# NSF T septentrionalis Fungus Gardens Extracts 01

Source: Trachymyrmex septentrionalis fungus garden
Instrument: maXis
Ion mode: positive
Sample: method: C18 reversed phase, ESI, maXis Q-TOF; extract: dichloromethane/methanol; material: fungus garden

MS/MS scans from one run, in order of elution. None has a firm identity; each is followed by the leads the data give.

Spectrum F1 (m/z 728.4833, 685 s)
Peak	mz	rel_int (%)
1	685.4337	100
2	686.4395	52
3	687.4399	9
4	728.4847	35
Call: Candidate ion formulas, none certain: C39H71NO9P+ 0.15.

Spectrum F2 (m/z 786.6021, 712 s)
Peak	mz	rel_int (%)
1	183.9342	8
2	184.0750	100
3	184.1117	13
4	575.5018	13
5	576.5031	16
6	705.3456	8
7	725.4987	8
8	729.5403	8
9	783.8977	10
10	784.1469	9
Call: Ion formula probably C44H85NO8P+. Confidence 0.74.
Peaks: 729.5403: C41H78O8P+ | 575.5018: C37H67O4+ | 184.1117: C13H14N+ | 184.0750: C12H10NO+

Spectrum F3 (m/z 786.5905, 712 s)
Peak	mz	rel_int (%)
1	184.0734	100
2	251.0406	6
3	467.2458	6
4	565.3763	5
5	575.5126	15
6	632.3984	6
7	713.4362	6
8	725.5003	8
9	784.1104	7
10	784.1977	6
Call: Ion formula probably C44H83NO8P+. The selected precursor is its M+2 isotope peak. Confidence 0.58.
